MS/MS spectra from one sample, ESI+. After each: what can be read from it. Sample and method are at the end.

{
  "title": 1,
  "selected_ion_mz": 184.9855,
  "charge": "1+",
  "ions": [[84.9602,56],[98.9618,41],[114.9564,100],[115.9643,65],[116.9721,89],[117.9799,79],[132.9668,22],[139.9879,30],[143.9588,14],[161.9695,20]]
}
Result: Likely inorganic or metal-containing ion. RT 478 s.

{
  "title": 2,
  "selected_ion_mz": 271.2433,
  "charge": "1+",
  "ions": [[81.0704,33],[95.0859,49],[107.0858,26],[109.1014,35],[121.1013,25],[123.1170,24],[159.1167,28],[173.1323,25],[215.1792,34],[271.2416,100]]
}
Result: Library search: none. No formula scored well. Low-mass fragments fit 173.1323 C13H17+, 159.1167 C12H15+, 123.1170 C9H15+, 121.1013 C9H13+, 109.1014 C8H13+, 107.0858 C8H11+, 95.0859 C7H11+, 81.0704 C6H9+. RT 479 s.

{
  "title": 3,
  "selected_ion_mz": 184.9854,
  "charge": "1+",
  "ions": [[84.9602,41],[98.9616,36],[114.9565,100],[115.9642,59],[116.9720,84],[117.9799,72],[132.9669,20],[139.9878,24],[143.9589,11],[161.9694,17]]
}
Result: Likely inorganic or metal-containing ion. RT 485 s.

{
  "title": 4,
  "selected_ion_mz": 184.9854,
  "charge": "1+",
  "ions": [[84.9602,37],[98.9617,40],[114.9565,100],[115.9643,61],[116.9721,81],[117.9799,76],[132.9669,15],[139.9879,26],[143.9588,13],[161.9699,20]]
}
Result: Likely inorganic or metal-containing ion. RT 491 s.

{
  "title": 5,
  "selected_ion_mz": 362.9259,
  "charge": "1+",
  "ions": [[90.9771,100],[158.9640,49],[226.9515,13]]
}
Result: Likely salt cluster ion: C5H5O10Na6+. RT 496 s.

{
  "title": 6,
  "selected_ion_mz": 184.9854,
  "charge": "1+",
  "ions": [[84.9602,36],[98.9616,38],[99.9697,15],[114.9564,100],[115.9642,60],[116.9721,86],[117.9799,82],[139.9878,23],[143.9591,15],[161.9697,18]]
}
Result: Likely inorganic or metal-containing ion. RT 500 s.

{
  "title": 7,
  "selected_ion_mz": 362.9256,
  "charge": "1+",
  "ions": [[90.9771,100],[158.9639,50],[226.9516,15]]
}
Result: Likely salt cluster ion: C5H5O10Na6+. RT 501 s.

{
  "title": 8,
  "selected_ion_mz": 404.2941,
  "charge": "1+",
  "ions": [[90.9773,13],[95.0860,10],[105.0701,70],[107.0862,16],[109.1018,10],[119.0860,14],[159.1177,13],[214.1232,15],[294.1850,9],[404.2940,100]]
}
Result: Best ion formula, uncertain: C28H38NO+. RT 509 s.
Peak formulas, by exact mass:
  404.2940 C28H38NO+ precursor
  294.1850 C20H24NO+
  214.1232 C14H16NO+
  159.1177 C12H15+
  119.0860 C9H11+
  109.1018 C8H13+
  107.0862 C8H11+
  105.0701 C8H9+
  95.0860 C7H11+

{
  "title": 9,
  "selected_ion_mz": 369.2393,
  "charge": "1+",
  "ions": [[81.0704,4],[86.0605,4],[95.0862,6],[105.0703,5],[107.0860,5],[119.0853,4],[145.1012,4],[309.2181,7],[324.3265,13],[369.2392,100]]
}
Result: Best ion formula, uncertain: C22H34NaO3+. RT 512 s.
Possible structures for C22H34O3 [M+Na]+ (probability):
  10beta-hydroxytaxa-4(20),11-dien-5alpha-yl acetate, C=C1C(OC(C)=O)CCC2(C)CC(O)C3=C(C)CCC(CC12)C3(C)C 0.10
  something else 0.90
Peak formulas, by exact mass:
  369.2392 C22H34NaO3+ precursor
  309.2181 C20H30NaO+ loss of C2H4O2
  145.1012 C11H13+
  119.0853 C9H11+
  107.0860 C8H11+
  105.0703 C8H9+
  95.0862 C7H11+
  81.0704 C6H9+

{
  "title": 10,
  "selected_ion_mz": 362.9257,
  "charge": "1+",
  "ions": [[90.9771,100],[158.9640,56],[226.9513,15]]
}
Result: Likely salt cluster ion: C5H5O10Na6+. RT 518 s.

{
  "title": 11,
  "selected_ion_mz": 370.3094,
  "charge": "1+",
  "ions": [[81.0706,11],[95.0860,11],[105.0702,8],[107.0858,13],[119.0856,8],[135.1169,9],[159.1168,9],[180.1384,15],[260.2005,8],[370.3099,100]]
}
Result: Best ion formula, uncertain: C25H40NO+. RT 528 s.
Peak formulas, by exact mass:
  370.3099 C25H40NO+ precursor
  260.2005 C17H26NO+
  180.1384 C11H18NO+
  159.1168 C12H15+
  135.1169 C10H15+
  119.0856 C9H11+
  107.0858 C8H11+
  105.0702 C8H9+
  95.0860 C7H11+
  81.0706 C6H9+

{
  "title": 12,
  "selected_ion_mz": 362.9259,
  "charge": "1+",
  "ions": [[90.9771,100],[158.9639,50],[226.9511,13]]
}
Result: Likely salt cluster ion: C5H5O10Na6+. RT 530 s.

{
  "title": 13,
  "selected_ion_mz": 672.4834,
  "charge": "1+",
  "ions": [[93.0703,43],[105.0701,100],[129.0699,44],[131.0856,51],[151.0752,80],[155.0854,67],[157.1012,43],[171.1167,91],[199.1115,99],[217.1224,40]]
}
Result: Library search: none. Formula candidates: C40H66NO7+ (96% of fragment height). The first would be C40H65NO7 as [M+H]+. Under C40H66NO7+: main product ions: 217.1224 C14H17O2+, 199.1115 C14H15O+, 171.1167 C13H15+, 157.1012 C12H13+, 155.0854 C12H11+, 151.0752 C9H11O2+, 131.0856 C10H11+, 129.0699 C10H9+, 105.0701 C8H9+, 93.0703 C7H9+. RT 532 s.

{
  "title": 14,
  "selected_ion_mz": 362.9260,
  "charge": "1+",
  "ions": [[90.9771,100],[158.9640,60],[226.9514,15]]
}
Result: Likely salt cluster ion: C5H5O10Na6+. RT 535 s.

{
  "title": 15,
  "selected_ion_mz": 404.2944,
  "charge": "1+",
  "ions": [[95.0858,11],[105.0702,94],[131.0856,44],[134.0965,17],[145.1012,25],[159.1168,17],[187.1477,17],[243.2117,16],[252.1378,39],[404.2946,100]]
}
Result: Best ion formula, uncertain: C28H38NO+. RT 536 s.
Peak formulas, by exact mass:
  404.2946 C28H38NO+ precursor
  252.1378 C17H18NO+
  243.2117 C18H27+
  187.1477 C14H19+
  159.1168 C12H15+
  145.1012 C11H13+
  134.0965 C9H12N+
  131.0856 C10H11+
  105.0702 C8H9+
  95.0858 C7H11+

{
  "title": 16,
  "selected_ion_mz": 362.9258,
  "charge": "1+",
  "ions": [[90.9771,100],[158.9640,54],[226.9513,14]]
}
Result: Likely salt cluster ion: C5H5O10Na6+. RT 541 s.

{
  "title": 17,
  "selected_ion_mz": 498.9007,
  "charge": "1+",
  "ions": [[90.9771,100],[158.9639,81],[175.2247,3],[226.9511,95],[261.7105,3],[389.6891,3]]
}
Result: Likely salt cluster ion: C7H3O10F6Na6+. RT 541 s.

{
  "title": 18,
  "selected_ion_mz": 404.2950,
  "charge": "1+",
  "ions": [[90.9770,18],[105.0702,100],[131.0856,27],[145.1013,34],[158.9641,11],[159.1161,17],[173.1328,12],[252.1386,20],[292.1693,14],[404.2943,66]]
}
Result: Best ion formula, uncertain: C28H38NO+. RT 548 s.
Peak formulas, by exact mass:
  404.2943 C28H38NO+ precursor
  292.1693 C20H22NO+
  252.1386 C17H18NO+
  173.1328 C13H17+
  159.1161 C12H15+
  145.1013 C11H13+
  131.0856 C10H11+
  105.0702 C8H9+

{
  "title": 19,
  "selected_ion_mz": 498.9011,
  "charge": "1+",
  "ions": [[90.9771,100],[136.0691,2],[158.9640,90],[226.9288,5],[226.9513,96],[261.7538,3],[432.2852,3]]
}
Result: Likely salt cluster ion: C7H3O10F6Na6+. RT 549 s.

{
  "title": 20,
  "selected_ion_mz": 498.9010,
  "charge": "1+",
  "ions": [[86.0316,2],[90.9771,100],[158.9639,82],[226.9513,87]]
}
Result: Likely salt cluster ion: C7H3O10F6Na6+. RT 555 s.

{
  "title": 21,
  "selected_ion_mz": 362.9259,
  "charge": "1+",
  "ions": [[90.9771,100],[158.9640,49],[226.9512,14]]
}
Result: Likely salt cluster ion: C5H5O10Na6+. RT 557 s.

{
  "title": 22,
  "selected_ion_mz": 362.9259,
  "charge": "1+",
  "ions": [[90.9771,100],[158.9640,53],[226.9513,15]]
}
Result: Likely salt cluster ion: C5H5O10Na6+. RT 563 s.

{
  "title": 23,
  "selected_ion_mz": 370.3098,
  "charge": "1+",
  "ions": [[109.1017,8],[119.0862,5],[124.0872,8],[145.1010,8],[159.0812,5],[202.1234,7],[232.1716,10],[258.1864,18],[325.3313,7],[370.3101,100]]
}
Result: Best ion formula, uncertain: C25H40NO+. RT 565 s.
Peak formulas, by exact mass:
  370.3101 C25H40NO+ precursor
  258.1864 C17H24NO+
  202.1234 C13H16NO+
  159.0812 C11H11O+
  145.1010 C11H13+
  119.0862 C9H11+
  109.1017 C8H13+

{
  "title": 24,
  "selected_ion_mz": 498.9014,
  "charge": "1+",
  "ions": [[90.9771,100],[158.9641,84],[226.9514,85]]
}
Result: Likely salt cluster ion: C7H3O10F6Na6+. RT 566 s.

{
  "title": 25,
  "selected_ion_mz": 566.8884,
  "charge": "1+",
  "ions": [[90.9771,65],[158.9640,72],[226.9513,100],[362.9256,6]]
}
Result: Likely inorganic or metal-containing ion. RT 566 s.

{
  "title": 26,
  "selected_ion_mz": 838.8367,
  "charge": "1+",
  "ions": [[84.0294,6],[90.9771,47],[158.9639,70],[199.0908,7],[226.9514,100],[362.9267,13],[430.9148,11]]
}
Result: Likely salt cluster ion: C12H8O20F6Na11+. A better scan would help confirm this. RT 569 s.

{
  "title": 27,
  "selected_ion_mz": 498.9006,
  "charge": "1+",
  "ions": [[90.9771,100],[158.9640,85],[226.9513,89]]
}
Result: Likely salt cluster ion: C7H3O10F6Na6+. RT 570 s.

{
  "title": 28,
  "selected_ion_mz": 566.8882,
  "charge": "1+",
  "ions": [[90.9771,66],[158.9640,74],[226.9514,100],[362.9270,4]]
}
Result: Likely inorganic or metal-containing ion. RT 571 s.

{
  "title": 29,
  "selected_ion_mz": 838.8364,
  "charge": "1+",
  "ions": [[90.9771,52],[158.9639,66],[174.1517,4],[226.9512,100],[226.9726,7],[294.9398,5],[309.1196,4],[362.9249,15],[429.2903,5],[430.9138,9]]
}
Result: Likely salt cluster ion: C12H8O20F6Na11+. A better scan would help confirm this. RT 574 s.

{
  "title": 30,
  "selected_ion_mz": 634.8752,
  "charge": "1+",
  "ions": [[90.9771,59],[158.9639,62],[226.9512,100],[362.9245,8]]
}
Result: Likely inorganic or metal-containing ion. RT 575 s.

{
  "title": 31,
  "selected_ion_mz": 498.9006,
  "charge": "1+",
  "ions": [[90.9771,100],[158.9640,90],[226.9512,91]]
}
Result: Likely salt cluster ion: C7H3O10F6Na6+. RT 576 s.

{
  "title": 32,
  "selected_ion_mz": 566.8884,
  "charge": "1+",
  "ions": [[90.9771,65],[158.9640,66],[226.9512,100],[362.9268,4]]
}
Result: Likely inorganic or metal-containing ion. RT 577 s.

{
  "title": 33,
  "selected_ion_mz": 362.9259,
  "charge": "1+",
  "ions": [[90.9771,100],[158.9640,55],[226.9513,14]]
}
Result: Likely salt cluster ion: C5H5O10Na6+. RT 578 s.

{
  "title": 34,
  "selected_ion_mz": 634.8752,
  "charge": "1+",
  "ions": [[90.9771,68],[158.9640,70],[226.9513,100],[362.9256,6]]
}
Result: Likely inorganic or metal-containing ion. RT 580 s.

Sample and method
Organism: Stachytarpheta cayennensis
Instrument: Q Exactive
Preparation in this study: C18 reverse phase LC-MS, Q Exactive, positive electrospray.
Material: plant
Extract: methanol-water (4:1)
Latitude and longitude as deposited: 21.64 N, 158.07 W
Method: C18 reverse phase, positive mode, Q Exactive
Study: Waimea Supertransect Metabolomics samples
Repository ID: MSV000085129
